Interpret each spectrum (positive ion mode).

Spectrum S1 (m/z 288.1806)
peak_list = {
    88.0757: (62, "C4H10NO+"),
    97.0646: (15, "C6H9O+ (loss of C8H17NO4)"),
    102.0551: (16, "C4H8NO2+ (loss of C10H18O3)"),
    106.0860: (100, "C4H12NO2+ (loss of C10H14O3)"),
    180.1221: (14, "C7H18NO4+ (loss of C7H8O)"),
    227.2002: 26
}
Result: Composition C14H26NO5+; not identified further. This scan alone may not settle the call. Confidence 0.95. The spectrum may be mixed. RT = 310 s Collision energy 30.

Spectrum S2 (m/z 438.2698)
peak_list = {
    89.0595: (90, "C4H9O2+"),
    98.0499: 38,
    133.0858: (100, "C6H13O3+"),
    149.0236: (59, "C8H5O3+")
}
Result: Ion formula probably C20H40NO9+. Another ion of the same compound would help confirm this. Confidence 0.61. The spectrum may be mixed. RT = 310 s Collision energy 30.

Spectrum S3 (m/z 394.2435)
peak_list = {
    54.0054: 64,
    123.0801: (73, "C8H11O+"),
    149.0240: (100, "C8H5O3+"),
    151.0293: 73
}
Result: Ion formula probably C18H36NO8+. Another ion of the same compound would help confirm this. Confidence 0.59. The spectrum may be mixed. RT = 311 s Collision energy 30.

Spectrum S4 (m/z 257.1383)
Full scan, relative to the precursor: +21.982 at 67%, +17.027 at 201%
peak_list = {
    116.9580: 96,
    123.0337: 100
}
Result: Ion formula probably C13H21O5+. Another ion of the same compound would help confirm this. RT = 311 s Collision energy 30.

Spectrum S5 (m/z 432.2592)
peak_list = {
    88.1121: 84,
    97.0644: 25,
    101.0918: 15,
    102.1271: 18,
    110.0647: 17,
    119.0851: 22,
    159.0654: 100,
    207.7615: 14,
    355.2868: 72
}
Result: By mass alone: 159.0654 C7H11O4+, 119.0851 C9H11+, 97.0644 C6H9O+, 88.1121 C5H14N+. The spectrum may be mixed. RT = 311 s Collision energy 30.

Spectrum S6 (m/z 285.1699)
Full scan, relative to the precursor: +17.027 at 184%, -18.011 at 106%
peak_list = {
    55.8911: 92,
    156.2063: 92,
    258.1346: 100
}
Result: Ion formula probably C15H25O5+. Another ion of the same compound would help confirm this. RT = 311 s Collision energy 30.

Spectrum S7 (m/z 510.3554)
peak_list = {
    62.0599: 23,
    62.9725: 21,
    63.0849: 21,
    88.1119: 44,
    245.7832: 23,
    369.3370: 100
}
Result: Ion formula probably C25H53NO7P+. The spectrum may be mixed. RT = 312 s Collision energy 30.

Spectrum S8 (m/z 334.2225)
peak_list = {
    97.0649: (100, "C6H9O+"),
    99.0445: (41, "C5H7O2+"),
    101.0596: (88, "C5H9O2+"),
    111.0805: (59, "C7H11O+"),
    113.0597: (75, "C6H9O2+"),
    115.0759: (41, "C6H11O2+"),
    131.0710: (53, "C6H11O3+")
}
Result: Likely formula C16H28O6 ([M+NH4]+, ion C16H32NO6+). Confidence 0.76. The spectrum may be mixed. RT = 312 s Collision energy 30.

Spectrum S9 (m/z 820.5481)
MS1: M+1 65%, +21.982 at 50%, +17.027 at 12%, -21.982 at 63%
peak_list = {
    86.0964: 2,
    91.9123: 1,
    118.9394: 1,
    125.0000: 2,
    184.0733: (100, "C5H15NO4P+"),
    185.0783: 1,
    236.8963: 1,
    243.7837: 1,
    637.4782: 2,
    820.5425: (2, "C46H79NO9P+ (precursor)")
}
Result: Likely the lipid PC 38:7;O (C46H78NO9P, [M+H]+). Confidence 0.89. RT = 312 s Collision energy 30.

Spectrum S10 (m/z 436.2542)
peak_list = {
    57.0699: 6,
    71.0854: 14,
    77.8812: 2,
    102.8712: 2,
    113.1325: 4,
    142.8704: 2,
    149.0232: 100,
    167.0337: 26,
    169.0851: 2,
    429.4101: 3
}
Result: By mass alone: 71.0854 C5H11+, 57.0699 C4H9+. The spectrum may be mixed. RT = 312 s Collision energy 30.

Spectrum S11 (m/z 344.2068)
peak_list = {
    63.9107: 28,
    63.9348: 31,
    88.1121: (100, "C5H14N+")
}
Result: Ion formula probably C17H30NO6+. Another ion of the same compound would help confirm this. Confidence 0.88. The spectrum may be mixed. RT = 312 s Collision energy 30.

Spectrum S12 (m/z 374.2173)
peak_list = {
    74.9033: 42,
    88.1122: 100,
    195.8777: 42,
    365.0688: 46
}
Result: Ion formula probably C18H32NO7+. This scan alone may not settle the call. Much of the strong signal is not assigned to this ion. The spectrum may be mixed. RT = 312 s Collision energy 30.

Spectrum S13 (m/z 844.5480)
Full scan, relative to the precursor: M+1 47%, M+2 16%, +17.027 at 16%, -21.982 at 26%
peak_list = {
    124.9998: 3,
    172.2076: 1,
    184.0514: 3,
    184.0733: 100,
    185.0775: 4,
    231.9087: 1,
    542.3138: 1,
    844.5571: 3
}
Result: Ion formula probably C46H80NNaO9P+. Another ion of the same compound would help confirm this. Confidence 0.54. RT = 312 s Collision energy 30.

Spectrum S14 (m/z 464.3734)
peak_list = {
    74.0964: (100, "C4H12N+"),
    88.1119: (14, "C5H14N+"),
    99.0443: (13, "C5H7O2+"),
    102.1110: 11,
    102.1282: (15, "C6H16N+"),
    449.8792: 9
}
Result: Ion formula probably C28H50NO4+. Confidence 0.75. The spectrum may be mixed. RT = 312 s Collision energy 30.

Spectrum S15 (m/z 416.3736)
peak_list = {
    59.0603: 35,
    86.8747: 25,
    88.1121: (100, "C5H14N+"),
    97.0643: (23, "C6H9O+"),
    119.0854: (29, "C9H11+")
}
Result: Ion formula probably C24H50NO4+. Confidence 0.67. The spectrum may be mixed. RT = 312 s Collision energy 30.

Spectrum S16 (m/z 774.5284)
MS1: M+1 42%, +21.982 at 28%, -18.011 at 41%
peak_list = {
    140.1089: 5,
    180.0206: 5,
    184.0731: (100, "C5H15NO4P+"),
    185.0772: 5,
    277.2164: (6, "C18H29O2+"),
    292.9417: 4,
    297.0148: (4, "C12H10O7P+"),
    615.5007: 15
}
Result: Tentatively the lipid PS 35:2 (C41H76NO10P, [M+H]+). Confidence 0.60. RT = 312 s Collision energy 30.

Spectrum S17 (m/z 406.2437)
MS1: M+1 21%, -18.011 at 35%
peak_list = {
    88.1122: 100,
    97.0647: (75, "C6H9O+"),
    145.1453: 53,
    171.0707: 50
}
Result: Ion formula probably C19H36NO8+. This scan alone may not settle the call. Confidence 0.75. RT = 313 s Collision energy 30.

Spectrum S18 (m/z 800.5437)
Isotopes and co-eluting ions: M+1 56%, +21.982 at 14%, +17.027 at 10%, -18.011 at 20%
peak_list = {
    84.0808: 1,
    86.0967: 3,
    102.1276: 2,
    104.1074: 1,
    125.0003: 1,
    184.0732: (100, "C5H15NO4P+"),
    185.0771: 2,
    202.1072: 1,
    800.5385: (6, "C43H79NO10P+ (precursor)")
}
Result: Likely formula C43H78NO10P ([M+H]+, ion C43H79NO10P+). Class: Glycerophospholipids. Confidence 0.78. RT = 313 s Collision energy 30.

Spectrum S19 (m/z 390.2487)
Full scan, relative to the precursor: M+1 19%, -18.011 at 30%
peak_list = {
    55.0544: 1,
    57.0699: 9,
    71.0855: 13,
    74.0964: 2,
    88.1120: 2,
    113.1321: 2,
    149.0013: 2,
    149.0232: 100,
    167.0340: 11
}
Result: By mass alone: 71.0855 C5H11+, 57.0699 C4H9+. RT = 313 s Collision energy 30.

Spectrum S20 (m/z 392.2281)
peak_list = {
    57.0698: (11, "C4H9+"),
    58.0732: 1,
    59.0493: 1,
    71.0854: (15, "C5H11+"),
    72.0889: 3,
    88.1118: 2,
    97.0647: 2,
    99.0443: 1,
    101.0595: 1,
    113.0596: 2,
    149.0232: (100, "C8H5O3+"),
    150.0267: 41,
    167.0337: (10, "C8H7O4+"),
    168.0368: 5
}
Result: Ion formula probably C18H34NO8+. Another ion of the same compound would help confirm this. Confidence 0.61. The spectrum may be mixed. RT = 313 s Collision energy 30.

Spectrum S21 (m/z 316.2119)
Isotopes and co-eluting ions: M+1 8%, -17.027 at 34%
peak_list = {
    74.9501: 46,
    88.1120: (94, "C5H14N+"),
    108.1210: 47,
    216.1224: (61, "C10H18NO4+ (loss of C6H12O)"),
    316.2108: (100, "C16H30NO5+ (precursor)")
}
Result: Composition C16H30NO5+; not identified further. This scan alone may not settle the call. Confidence 0.94. RT = 313 s Collision energy 30.

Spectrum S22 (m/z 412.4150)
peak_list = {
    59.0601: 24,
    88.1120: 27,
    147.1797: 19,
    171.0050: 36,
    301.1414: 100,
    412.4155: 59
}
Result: Ion formula probably C26H54NO2+. This scan alone may not settle the call. Much of the strong signal is not assigned to this ion. The spectrum may be mixed. RT = 314 s Collision energy 30.

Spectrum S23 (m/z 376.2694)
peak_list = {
    59.0603: 44,
    88.1121: (100, "C5H14N+"),
    97.0647: (42, "C6H9O+"),
    113.0597: (50, "C6H9O2+"),
    115.0755: (37, "C6H11O2+"),
    248.0422: 28
}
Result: Ion formula probably C19H38NO6+. This scan alone may not settle the call. Confidence 0.89. The spectrum may be mixed. RT = 314 s Collision energy 30.

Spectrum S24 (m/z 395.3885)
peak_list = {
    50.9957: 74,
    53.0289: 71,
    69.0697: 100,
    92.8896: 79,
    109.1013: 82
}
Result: Composition C26H51O2+; not identified further. This scan alone may not settle the call. Much of the strong signal is not assigned to this ion. The spectrum may be mixed. RT = 314 s Collision energy 30.

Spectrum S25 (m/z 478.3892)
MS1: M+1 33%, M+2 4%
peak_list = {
    61.0563: 2,
    76.0199: 2,
    88.1119: (100, "C5H14N+"),
    148.1517: 2,
    308.1202: 2
}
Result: Ion formula probably C29H52NO4+. Class: Steroids and steroid derivatives. Confidence 0.85. RT = 314 s Collision energy 30.

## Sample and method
Organism or sample type: Caenorhabditis elegans
Mass spectrometer: Thermo Orbitrap ID-X Tribrid
Genotype: osm-8(dr170) mutant
Time: day 1 adult
Method: positive mode lipidomics, C18
Material: whole worms (day 1 adults)
Medium: NGM plates with OP50, 51 mM NaCl
This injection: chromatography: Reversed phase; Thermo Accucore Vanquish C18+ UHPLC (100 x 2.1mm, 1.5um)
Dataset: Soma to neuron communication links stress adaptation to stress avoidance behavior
